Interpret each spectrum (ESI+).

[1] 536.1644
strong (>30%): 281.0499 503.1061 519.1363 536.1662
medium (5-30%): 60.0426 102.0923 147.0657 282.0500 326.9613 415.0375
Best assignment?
Reads as siloxane background ion. (p = 0.95). RT 7.8 min.

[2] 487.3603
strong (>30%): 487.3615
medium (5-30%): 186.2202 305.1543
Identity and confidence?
Tentative composition C25H52NaO7+. This scan alone may not settle the call. RT 7.8 min.

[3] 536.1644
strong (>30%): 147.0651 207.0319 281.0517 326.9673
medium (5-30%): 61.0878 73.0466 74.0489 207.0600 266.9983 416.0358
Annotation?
Reads as siloxane background ion. (p = 0.95). RT 7.8 min.

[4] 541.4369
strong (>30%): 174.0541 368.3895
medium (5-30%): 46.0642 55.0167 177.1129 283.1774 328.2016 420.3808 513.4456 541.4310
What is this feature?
By mass alone: 55.0167 C3H3O+, 46.0642 C2H8N+. No formula scored well. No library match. RT 7.8 min.

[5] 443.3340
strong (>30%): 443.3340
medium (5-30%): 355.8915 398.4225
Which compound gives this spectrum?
Tentative composition C23H48NaO6+. This scan alone may not settle the call. RT 7.8 min.

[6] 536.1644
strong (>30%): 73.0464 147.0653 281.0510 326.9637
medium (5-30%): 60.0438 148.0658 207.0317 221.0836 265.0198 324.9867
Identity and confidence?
Reads as siloxane background ion. (p = 0.95). RT 7.8 min.

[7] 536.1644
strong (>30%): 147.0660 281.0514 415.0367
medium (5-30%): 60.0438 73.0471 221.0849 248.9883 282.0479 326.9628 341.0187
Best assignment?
Reads as siloxane background ion. (p = 0.95). RT 7.7 min.

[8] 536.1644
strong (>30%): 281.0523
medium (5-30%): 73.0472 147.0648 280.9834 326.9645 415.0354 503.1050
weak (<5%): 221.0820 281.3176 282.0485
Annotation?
Reads as siloxane background ion. (p = 0.95). RT 7.8 min.

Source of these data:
Species: Thapsia garganica
Preparation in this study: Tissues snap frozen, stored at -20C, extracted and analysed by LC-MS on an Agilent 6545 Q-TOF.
Dataset: Thapsia Chemical Defense
Tags: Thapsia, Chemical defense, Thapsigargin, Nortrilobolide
